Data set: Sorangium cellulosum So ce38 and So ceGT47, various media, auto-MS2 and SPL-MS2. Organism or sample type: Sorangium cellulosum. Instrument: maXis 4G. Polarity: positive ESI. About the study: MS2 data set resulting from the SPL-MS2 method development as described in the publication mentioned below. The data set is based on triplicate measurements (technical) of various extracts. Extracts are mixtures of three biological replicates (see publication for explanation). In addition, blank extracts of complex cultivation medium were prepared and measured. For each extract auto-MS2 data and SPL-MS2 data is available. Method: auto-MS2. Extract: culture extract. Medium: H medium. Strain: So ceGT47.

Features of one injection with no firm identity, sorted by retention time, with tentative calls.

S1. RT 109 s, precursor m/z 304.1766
175.0862 0.047 <C10H11N2O+ (C5H11N3O lost)>
200.1073 0.092 <C13H14NO+ (C2H8N4O lost)>
217.1337 0.366 <C13H17N2O+ (C2H5N3O lost)>
218.1367 0.049
244.1445 0.046 <C14H18N3O+ (CH4N2O lost)>
245.1286 1.000 <C14H17N2O2+ (CH5N3 lost)>
246.1315 0.167
287.1504 0.091 <C15H19N4O2+ (NH3 lost)>
304.1763 0.225 <C15H22N5O2+ precursor>
Result: Likely N=C(N)NCCCC1NC(=O)C(Cc2ccccc2)NC1=O or a close isomer (C15H21N5O2, [M+H]+).
Structure candidates for C15H21N5O2 [M+H]+, most likely first: N=C(N)NCCCC1NC(=O)C(Cc2ccccc2)NC1=O, p=75%; something else, p=25%

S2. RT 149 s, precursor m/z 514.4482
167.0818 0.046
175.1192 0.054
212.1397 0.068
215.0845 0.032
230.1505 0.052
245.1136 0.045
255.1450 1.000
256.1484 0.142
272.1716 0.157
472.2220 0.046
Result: Ranked ion formulas (unconfirmed): C30H60NO5+, score 0.10.

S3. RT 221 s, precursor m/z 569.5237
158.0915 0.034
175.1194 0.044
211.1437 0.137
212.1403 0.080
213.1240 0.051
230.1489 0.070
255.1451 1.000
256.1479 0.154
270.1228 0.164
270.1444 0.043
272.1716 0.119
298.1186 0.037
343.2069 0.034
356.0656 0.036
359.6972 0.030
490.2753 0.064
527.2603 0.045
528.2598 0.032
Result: Ranked ion formulas (unconfirmed): C34H69N2O4+, score 0.29.

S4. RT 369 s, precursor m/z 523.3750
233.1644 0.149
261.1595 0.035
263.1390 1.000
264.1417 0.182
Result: Ranked ion formulas (unconfirmed): C26H55N2O6S+, score 0.12.

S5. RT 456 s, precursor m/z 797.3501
217.1333 0.285 <C13H17N2O+>
218.1367 0.053
231.1084 0.053 <C8H15N4O4+>
245.1289 0.196 <C14H17N2O2+>
246.1286 0.092
295.1291 0.131
374.1689 0.067
392.1806 1.000
393.1832 0.198
394.1872 0.084
406.1737 0.061
503.2282 0.095
539.2538 0.175
540.2535 0.062
650.2947 0.073
723.3630 0.054 <C38H51N4O10+ (CH2N2S lost)>
Result: Best ion formula, uncertain: C39H53N6O10S+.

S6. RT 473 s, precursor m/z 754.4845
183.1502 0.124 <C10H19N2O+>
200.1450 0.051
211.1456 0.154 <C11H19N2O2+>
227.1761 0.042 <C12H23N2O2+>
244.1311 0.052 <C11H14N7+>
245.1862 0.089 <C12H25N2O3+>
255.1487 0.072 <C16H19N2O+>
272.1761 0.112 <C16H22N3O+>
273.1780 0.076
300.1704 0.105 <C17H22N3O2+>
324.2264 0.230
325.2313 0.072
397.2249 0.056
413.2515 0.126
437.3157 0.043 <C28H41N2O2+>
455.3214 1.000
456.3232 0.210
510.3048 0.050
526.3348 0.087
581.2935 0.041 <C31H41N4O7+ (C9H23N3 lost)>
589.2641 0.055
589.7807 0.041
623.3917 0.047
693.6519 0.051
695.3647 0.051
713.3325 0.049
752.4034 0.047
754.4858 0.043 <C40H64N7O7+ precursor>
Result: Best ion formula, uncertain: C40H64N7O7+.

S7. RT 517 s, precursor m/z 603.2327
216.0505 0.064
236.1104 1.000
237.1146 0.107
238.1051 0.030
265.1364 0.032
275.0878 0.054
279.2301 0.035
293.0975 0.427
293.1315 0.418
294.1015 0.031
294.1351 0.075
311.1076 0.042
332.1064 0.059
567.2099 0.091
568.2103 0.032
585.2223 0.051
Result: Unknown.

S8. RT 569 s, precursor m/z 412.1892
210.1273 0.130
236.1101 1.000 <C13H18NOS+ (C6H12N2O4 lost)>
237.1130 0.119
238.1063 0.052 <C12H16NO4+ (C7H14N2OS lost)>
265.1376 0.081 <C14H21N2OS+ (C5H9NO4 lost)>
293.1317 0.062 <C15H21N2O2S+ (C4H9NO3 lost)>
Result: Likely Lipothiazole D, CC(C)CCCCCc1nc(C=CC(=O)NCC(=O)NC(CO)C(=O)O)cs1 or a close isomer (C19H29N3O5S, [M+H]+).

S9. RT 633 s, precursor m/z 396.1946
236.1108 0.117 <C13H18NOS+ (C6H12N2O3 lost)>
237.1129 0.048
250.1258 1.000 <C14H20NOS+ (C5H10N2O3 lost)>
251.1292 0.231
252.1247 0.061
279.1543 0.038
307.1458 0.038
Result: C19H30N3O4S+; most likely C19H29N3O4S as [M+H]+. No structure assigned.

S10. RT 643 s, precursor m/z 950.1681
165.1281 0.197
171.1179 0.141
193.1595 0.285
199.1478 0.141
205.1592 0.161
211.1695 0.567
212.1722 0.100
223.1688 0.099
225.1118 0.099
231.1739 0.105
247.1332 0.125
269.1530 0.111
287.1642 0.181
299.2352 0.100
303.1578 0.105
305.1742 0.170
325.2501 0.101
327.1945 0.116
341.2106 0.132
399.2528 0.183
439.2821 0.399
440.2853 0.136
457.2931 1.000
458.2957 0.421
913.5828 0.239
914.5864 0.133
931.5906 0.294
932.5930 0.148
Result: Low-mass fragments fit 171.1179 C13H15+, 165.1281 C11H17O+.

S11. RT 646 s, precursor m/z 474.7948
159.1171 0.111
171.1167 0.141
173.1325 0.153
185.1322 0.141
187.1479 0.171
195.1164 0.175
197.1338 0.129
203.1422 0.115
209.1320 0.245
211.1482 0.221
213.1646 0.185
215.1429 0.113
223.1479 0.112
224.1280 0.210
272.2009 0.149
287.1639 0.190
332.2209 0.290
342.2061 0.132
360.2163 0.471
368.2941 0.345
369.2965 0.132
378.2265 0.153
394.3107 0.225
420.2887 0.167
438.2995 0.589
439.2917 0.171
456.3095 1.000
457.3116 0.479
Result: Low-mass fragments fit 173.1325 C13H17+, 171.1167 C13H15+, 159.1171 C12H15+.

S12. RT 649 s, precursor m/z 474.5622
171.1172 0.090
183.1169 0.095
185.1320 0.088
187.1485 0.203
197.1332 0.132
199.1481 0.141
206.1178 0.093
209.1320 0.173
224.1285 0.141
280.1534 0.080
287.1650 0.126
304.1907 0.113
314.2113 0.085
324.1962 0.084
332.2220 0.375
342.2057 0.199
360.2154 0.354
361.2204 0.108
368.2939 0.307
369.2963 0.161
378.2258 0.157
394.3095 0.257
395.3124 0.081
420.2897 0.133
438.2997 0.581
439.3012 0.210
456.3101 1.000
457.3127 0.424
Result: Low-mass fragments fit 171.1172 C13H15+.

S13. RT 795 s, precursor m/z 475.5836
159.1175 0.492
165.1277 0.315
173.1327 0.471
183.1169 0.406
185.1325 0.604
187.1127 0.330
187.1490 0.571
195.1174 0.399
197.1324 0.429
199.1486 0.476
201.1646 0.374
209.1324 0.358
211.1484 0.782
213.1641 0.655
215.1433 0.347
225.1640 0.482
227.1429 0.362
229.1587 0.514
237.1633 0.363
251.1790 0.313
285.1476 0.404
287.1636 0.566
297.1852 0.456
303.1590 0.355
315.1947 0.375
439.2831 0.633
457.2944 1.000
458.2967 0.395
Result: Low-mass fragments fit 173.1327 C13H17+, 159.1175 C12H15+.

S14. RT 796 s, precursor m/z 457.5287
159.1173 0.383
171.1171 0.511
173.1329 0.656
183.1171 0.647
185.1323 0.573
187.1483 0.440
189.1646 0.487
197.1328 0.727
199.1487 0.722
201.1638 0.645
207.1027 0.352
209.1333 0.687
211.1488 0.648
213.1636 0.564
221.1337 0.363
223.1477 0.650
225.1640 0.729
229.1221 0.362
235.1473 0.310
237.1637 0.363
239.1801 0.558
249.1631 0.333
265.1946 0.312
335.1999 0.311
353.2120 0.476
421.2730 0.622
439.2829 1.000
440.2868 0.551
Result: Low-mass fragments fit 173.1329 C13H17+, 171.1171 C13H15+, 159.1173 C12H15+.

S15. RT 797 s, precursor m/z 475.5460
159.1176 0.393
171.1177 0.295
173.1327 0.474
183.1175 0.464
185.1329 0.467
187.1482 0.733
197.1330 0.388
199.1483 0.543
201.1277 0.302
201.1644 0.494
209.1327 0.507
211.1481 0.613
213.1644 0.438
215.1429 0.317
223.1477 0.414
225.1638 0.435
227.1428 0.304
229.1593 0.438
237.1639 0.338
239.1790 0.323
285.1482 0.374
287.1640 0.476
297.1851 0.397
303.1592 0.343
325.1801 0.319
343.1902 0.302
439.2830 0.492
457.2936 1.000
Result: Low-mass fragments fit 173.1327 C13H17+, 171.1177 C13H15+, 159.1176 C12H15+.
